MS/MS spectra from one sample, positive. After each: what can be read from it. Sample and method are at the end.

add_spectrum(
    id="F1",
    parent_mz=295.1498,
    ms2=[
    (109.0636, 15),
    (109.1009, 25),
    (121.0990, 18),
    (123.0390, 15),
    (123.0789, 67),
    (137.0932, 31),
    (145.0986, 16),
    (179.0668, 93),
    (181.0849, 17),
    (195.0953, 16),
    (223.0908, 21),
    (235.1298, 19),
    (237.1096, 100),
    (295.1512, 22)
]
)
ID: Ion formula probably C14H24NaO5+. Possibly formed in the source. Elutes at 10.2 min.
Annotated peaks: 109.0636 C7H9O+; 109.1009 C8H13+; 179.0668 C8H12NaO3+; 295.1512 C14H24NaO5+ precursor

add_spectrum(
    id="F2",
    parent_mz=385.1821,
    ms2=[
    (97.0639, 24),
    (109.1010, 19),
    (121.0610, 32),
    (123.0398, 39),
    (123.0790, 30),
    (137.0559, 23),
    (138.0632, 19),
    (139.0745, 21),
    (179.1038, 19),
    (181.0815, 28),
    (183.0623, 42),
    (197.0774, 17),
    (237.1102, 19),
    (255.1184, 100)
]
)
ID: Small ions: 109.1010 C8H13+. Elutes at 10.2 min.

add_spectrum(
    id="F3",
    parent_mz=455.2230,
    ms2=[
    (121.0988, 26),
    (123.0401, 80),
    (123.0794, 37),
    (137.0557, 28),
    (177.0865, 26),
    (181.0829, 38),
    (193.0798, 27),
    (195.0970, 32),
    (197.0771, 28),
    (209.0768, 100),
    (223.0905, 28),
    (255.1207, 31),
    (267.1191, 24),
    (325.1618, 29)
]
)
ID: Likely formula C21H36O9 ([M+Na]+, ion C21H36NaO9+). A better scan would help confirm this. Elutes at 10.3 min.
Annotated peaks: 177.0865 C9H14NaO2+; 193.0798 C9H14NaO3+

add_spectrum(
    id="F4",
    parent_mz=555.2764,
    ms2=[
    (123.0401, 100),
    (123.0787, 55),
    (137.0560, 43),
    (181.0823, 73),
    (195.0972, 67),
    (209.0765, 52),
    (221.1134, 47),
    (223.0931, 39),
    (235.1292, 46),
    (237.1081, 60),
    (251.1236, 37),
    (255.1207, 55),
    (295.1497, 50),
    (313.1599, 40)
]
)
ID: Candidate ion formulas, none certain: C26H44NaO11+ (100% of fragment height). Elutes at 10.4 min.

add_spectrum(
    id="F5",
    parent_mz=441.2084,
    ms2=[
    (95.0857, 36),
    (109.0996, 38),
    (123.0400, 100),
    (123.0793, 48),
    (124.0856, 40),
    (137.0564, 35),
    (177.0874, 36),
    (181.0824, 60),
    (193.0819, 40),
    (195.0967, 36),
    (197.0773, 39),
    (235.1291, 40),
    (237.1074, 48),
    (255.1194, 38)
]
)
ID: Likely formula C20H34O9 ([M+Na]+, ion C20H34NaO9+). A better scan would help confirm this. Elutes at 10.4 min.
Annotated peaks: 95.0857 C7H11+; 109.0996 C8H13+

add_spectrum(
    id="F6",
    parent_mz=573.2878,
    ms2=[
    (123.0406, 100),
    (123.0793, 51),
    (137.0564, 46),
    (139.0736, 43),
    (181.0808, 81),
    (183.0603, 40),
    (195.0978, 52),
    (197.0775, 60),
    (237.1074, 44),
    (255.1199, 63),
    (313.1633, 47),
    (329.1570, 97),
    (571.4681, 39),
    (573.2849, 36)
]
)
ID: Candidate ion formulas, none certain: C26H46NaO12+ (95% of fragment height). Elutes at 10.4 min.

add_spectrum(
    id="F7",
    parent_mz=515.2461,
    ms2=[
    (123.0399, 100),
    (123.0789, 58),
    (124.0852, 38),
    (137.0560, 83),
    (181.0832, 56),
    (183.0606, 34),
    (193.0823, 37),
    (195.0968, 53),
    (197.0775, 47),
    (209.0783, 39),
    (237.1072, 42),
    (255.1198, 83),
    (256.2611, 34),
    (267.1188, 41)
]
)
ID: Ion formula probably C21H35N6O9+. The call may need more than this one scan. Elutes at 10.4 min.
Annotated peaks: 124.0852 C6H10N3+

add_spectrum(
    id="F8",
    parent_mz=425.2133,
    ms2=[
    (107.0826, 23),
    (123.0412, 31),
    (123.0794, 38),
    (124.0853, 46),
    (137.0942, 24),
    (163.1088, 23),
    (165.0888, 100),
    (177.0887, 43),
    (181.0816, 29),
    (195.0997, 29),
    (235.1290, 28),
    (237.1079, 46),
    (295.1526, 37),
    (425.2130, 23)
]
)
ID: Likely formula C20H34O8 ([M+Na]+, ion C20H34NaO8+). A better scan would help confirm this. Elutes at 10.5 min.
Annotated peaks: 137.0942 C9H13O+; 165.0888 C10H13O2+; 295.1526 C16H23O5+; 425.2130 C20H34NaO8+ precursor

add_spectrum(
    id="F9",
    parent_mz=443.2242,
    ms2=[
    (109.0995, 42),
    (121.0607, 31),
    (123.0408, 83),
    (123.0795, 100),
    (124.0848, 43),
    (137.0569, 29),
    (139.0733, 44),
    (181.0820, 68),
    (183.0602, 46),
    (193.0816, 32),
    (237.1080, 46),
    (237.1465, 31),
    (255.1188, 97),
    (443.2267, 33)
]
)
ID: Ion formula probably C20H36NaO9+. A better scan would help confirm this. Elutes at 10.5 min.
Annotated peaks: 109.0995 C8H13+; 121.0607 C6H10NaO+; 139.0733 C8H11O2+; 183.0602 C7H12NaO4+; 193.0816 C9H14NaO3+; 237.1465 C14H21O3+

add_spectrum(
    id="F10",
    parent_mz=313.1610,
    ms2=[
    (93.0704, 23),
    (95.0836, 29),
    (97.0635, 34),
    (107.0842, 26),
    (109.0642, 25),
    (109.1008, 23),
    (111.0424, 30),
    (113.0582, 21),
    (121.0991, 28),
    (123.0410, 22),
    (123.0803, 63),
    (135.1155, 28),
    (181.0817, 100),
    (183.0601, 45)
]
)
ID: Ion formula probably C14H26NaO6+. Another ion of the same compound would help confirm this. Elutes at 10.6 min.
Annotated peaks: 93.0704 C7H9+; 97.0635 C6H9O+; 107.0842 C8H11+; 109.0642 C7H9O+; 109.1008 C8H13+; 111.0424 C6H7O2+; 113.0582 C6H9O2+; 135.1155 C10H15+; 183.0601 C7H12NaO4+

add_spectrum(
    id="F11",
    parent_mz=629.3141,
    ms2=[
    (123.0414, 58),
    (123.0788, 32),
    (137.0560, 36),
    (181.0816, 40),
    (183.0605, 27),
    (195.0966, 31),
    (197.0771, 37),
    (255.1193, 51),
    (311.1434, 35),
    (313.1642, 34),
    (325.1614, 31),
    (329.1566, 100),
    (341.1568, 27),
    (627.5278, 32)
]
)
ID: Candidate ion formulas, none certain: C29H50NaO13+ (95% of fragment height). Elutes at 10.6 min.

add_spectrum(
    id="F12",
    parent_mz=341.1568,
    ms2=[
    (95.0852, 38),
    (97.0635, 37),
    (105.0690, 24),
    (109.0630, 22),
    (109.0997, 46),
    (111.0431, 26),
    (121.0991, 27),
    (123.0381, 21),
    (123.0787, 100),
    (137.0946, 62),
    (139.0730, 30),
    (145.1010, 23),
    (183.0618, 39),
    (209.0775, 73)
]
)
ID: Ion formula probably C15H26NaO7+. The call may need more than this one scan. Elutes at 10.6 min.
Annotated peaks: 95.0852 C7H11+; 97.0635 C6H9O+; 105.0690 C8H9+; 109.0630 C7H9O+; 109.0997 C8H13+; 111.0431 C6H7O2+; 137.0946 C9H13O+; 145.1010 C11H13+

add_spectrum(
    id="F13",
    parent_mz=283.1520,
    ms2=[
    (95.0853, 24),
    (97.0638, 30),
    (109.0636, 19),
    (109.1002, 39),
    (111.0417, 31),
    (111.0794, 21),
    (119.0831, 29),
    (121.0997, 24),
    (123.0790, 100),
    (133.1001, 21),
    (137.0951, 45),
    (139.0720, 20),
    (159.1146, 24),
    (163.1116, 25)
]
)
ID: [M+H]+ of C15H22O5, probably artemisinin, CC1CCC2C(C)C(=O)OC3OC4(C)CCC1C32OO4. Elutes at 10.7 min.
Structure candidates for C15H22O5 [M+H]+, most likely first: 70% artemisinin, CC1CCC2C(C)C(=O)OC3OC4(C)CCC1C32OO4; 5% CC1CCC2CC(=O)OC3(C)OC4(C)CCC1C23OO4; 4% CC1CCC23OOC(C)(O2)C2OC3(C1)C(C)C(=O)C2C; 3% CC1COC2OC3(C)CCC4C(C)C(=O)CC1C24OO3; 18% something else
Annotated peaks: 95.0853 C7H11+; 97.0638 C6H9O+; 109.0636 C7H9O+; 109.1002 C8H13+; 111.0417 C6H7O2+; 111.0794 C7H11O+; 119.0831 C9H11+; 121.0997 C9H13+; 133.1001 C10H13+; 137.0951 C9H13O+; 159.1146 C12H15+; 163.1116 C11H15O+

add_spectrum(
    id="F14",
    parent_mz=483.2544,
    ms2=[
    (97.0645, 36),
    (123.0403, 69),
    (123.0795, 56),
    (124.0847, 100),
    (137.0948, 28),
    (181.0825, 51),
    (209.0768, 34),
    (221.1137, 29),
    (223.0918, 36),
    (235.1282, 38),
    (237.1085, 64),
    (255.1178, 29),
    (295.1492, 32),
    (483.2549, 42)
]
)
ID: Candidate ion formulas, none certain: C23H40NaO9+ (100% of fragment height). Elutes at 10.7 min.

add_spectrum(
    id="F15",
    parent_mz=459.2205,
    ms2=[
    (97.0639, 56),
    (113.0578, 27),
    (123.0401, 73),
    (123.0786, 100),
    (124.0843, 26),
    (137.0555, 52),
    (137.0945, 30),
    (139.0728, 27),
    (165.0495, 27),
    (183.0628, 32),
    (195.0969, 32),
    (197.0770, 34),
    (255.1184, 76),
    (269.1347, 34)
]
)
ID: Ion formula probably C20H36NaO10+. Another ion of the same compound would help confirm this. Elutes at 10.7 min.
Annotated peaks: 97.0639 C6H9O+; 137.0945 C9H13O+; 165.0495 C7H10NaO3+

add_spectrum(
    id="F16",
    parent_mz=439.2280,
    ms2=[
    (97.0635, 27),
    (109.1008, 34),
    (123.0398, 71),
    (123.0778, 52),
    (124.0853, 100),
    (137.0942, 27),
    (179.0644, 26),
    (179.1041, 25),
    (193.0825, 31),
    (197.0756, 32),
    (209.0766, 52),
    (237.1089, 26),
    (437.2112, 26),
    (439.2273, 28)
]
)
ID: Small ions: 109.1008 C8H13+. Candidate ion formulas, none certain: C21H36NaO8+ (100% of fragment height). Elutes at 10.8 min.

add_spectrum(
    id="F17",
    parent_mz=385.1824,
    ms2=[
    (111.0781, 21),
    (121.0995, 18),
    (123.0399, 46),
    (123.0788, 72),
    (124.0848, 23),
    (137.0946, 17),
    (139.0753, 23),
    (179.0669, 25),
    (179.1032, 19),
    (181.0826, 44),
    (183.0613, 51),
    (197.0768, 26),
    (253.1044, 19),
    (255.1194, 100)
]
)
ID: Candidate ion formulas, none certain: C17H30NaO8+ (100% of fragment height). Elutes at 10.8 min.

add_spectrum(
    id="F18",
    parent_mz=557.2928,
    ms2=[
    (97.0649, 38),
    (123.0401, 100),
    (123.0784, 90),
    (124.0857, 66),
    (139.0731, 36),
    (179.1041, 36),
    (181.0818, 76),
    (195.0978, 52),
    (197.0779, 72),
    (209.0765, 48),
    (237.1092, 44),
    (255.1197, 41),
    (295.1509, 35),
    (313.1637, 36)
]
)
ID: Candidate ion formulas, none certain: C26H46NaO11+ (100% of fragment height). Elutes at 10.9 min.

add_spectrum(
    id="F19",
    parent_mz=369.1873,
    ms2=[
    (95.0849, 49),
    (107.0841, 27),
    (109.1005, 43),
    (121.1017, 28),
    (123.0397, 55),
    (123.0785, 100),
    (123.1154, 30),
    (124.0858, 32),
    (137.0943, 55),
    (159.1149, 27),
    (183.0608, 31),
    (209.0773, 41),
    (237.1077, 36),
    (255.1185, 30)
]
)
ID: Ion formula probably C17H30NaO7+. Another ion of the same compound would help confirm this. Elutes at 10.9 min.
Annotated peaks: 95.0849 C7H11+; 107.0841 C8H11+; 109.1005 C8H13+; 123.1154 C9H15+; 137.0943 C9H13O+; 159.1149 C12H15+; 183.0608 C7H12NaO4+

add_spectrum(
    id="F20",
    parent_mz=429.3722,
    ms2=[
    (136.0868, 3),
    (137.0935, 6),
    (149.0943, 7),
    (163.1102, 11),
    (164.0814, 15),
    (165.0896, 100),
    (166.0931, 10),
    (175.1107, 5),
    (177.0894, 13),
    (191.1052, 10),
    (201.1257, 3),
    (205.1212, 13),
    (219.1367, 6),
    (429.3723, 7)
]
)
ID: Likely formula C29H48O2 ([M+H]+, ion C29H49O2+). Class: Prenol lipids. Elutes at 10.9 min.
Structure candidates for C29H48O2 [M+H]+, most likely first: 30% C=C(C)CCCC(C)CCCC(C)CCCC1(C)CCc2c(C)c(O)c(C)c(C)c2O1; 3% C=C(C)C(CCC(C)CCCC(C)C)CCC1(C)CCc2c(C)c(O)c(C)c(C)c2O1; 67% something else
Annotated peaks: 137.0935 C9H13O+; 149.0943 C10H13O+; 163.1102 C11H15O+; 165.0896 C10H13O2+; 175.1107 C12H15O+; 177.0894 C11H13O2+; 191.1052 C12H15O2+; 205.1212 C13H17O2+; 219.1367 C14H19O2+; 429.3723 C29H49O2+ precursor

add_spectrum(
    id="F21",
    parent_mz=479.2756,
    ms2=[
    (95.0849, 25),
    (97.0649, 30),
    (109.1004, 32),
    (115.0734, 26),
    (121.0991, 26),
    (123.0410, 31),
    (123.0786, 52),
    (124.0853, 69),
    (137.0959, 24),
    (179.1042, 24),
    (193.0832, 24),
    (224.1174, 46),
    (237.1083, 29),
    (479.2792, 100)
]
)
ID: Small ions: 109.1004 C8H13+, 95.0849 C7H11+. Candidate ion formulas, none certain: C25H39N2O7+ (95% of fragment height). Elutes at 11.0 min.

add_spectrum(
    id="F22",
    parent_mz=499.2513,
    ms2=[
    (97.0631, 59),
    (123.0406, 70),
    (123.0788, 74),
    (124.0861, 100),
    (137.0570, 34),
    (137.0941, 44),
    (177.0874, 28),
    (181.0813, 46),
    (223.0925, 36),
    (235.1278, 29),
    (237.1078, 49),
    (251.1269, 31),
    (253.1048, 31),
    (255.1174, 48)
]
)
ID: Ion formula probably C23H40NaO10+. Elutes at 11.0 min.
Annotated peaks: 137.0941 C9H13O+; 235.1278 C12H20NaO3+; 251.1269 C14H19O4+; 253.1048 C13H17O5+

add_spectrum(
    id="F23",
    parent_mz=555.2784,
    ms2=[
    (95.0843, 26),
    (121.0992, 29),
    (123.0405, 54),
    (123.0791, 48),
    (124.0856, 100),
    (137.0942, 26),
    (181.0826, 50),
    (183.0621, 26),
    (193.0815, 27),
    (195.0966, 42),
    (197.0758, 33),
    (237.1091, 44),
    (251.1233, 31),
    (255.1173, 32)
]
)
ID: Candidate ion formulas, none certain: C26H44NaO11+ (100% of fragment height). Elutes at 11.0 min.

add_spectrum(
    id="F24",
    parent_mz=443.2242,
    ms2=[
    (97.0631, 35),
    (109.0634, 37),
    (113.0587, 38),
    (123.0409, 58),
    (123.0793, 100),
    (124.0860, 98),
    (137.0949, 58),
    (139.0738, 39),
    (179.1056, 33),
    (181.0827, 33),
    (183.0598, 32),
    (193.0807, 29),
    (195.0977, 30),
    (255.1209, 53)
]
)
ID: Ion formula probably C20H36NaO9+. A better scan would help confirm this. Elutes at 11.1 min.
Annotated peaks: 109.0634 C7H9O+; 113.0587 C6H9O2+; 137.0949 C9H13O+; 139.0738 C8H11O2+; 179.1056 C11H15O2+; 183.0598 C7H12NaO4+; 193.0807 C9H14NaO3+

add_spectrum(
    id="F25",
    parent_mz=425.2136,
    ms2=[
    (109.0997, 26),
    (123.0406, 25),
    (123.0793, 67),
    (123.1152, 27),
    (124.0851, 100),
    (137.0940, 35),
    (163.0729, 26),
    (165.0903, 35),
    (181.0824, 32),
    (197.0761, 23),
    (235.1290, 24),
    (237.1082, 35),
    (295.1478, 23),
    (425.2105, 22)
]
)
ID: Likely formula C20H34O8 ([M+Na]+, ion C20H34NaO8+). A better scan would help confirm this. Elutes at 11.1 min.
Annotated peaks: 109.0997 C8H13+; 123.1152 C9H15+; 165.0903 C10H13O2+; 425.2105 C20H34NaO8+ precursor

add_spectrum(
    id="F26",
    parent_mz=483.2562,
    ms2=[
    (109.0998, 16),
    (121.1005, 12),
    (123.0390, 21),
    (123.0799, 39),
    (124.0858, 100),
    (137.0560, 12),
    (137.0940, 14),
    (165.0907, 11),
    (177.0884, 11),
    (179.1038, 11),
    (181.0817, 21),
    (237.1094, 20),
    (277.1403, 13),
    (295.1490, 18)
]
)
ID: Small ions: 121.1005 C9H13+. Candidate ion formulas, none certain: C23H40NaO9+ (100% of fragment height). Elutes at 11.2 min.

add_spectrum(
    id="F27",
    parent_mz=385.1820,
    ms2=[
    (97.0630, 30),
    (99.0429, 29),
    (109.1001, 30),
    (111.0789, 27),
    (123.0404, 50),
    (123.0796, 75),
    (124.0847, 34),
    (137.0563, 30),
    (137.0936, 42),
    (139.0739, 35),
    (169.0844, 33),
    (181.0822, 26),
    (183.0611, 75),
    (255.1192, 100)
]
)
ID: Candidate ion formulas, none certain: C17H30NaO8+ (100% of fragment height). Elutes at 11.3 min.

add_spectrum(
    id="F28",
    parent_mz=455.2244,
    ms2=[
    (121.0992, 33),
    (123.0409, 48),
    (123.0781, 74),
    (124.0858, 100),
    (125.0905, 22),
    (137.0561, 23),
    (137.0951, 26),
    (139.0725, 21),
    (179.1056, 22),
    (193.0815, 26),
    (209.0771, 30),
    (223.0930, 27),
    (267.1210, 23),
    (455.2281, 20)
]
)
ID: Ion formula probably C21H36NaO9+. The call may need more than this one scan. Elutes at 11.3 min.
Annotated peaks: 137.0951 C9H13O+; 179.1056 C11H15O2+; 193.0815 C9H14NaO3+; 267.1210 C14H19O5+

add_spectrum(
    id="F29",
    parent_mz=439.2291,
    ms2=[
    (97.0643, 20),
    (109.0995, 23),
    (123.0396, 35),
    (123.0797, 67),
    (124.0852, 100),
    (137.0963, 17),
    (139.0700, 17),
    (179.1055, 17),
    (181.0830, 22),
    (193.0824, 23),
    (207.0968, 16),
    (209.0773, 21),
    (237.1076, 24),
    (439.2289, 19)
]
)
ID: Small ions: 137.0963 C9H13O+. Candidate ion formulas, none certain: C21H36NaO8+ (96% of fragment height). Elutes at 11.3 min.

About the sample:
Organism listed for the study: Homo sapiens
Acquired on: maXis
Method: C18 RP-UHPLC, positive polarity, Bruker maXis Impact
Extract: ethanol
Dataset: CIAO C18-LC-MS/MS Positive Polarity
Keywords: fecal, plasma, food
Accession: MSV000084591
